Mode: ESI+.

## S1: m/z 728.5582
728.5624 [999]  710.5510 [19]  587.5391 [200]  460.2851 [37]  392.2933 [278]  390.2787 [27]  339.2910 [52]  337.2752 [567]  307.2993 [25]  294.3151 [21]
Tentatively the lipid PE O-36:3 (C41H78NO7P, [M+H]+). RT 446 s.
Peak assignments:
  307.2993: C21H39O+
  337.2752: C21H37O3+
  339.2910: C21H39O3+
  460.2851: C23H43NO6P+
  587.5391: C39H71O3+ (loss of C2H8NO4P)
  728.5624: C41H79NO7P+ precursor

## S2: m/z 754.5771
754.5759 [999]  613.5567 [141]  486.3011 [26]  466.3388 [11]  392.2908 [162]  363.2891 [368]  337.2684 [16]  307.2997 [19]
Tentatively the lipid PE O-38:4 (C43H80NO7P, [M+H]+). RT 455 s.
Peak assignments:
  307.2997: C21H39O+
  363.2891: C23H39O3+
  392.2908: C20H43NO4P+
  486.3011: C25H45NO6P+
  613.5567: C41H73O3+ (loss of C2H8NO4P)
  754.5759: C43H81NO7P+ precursor

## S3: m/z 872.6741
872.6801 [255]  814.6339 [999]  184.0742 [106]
Tentative composition C49H95NO9P+. This ion alone may not settle the call. RT 454 s.
Peak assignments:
  184.0742: C5H15NO4P+
  814.6339: C46H89NO8P+ (loss of C3H6O)
  872.6801: C49H95NO9P+ precursor

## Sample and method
Organism: Homo sapiens
Treatment: aromatase inhibitor therapy
Material: serum
Time: 3 months
Clinical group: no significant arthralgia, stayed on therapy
Method: positive mode
Study: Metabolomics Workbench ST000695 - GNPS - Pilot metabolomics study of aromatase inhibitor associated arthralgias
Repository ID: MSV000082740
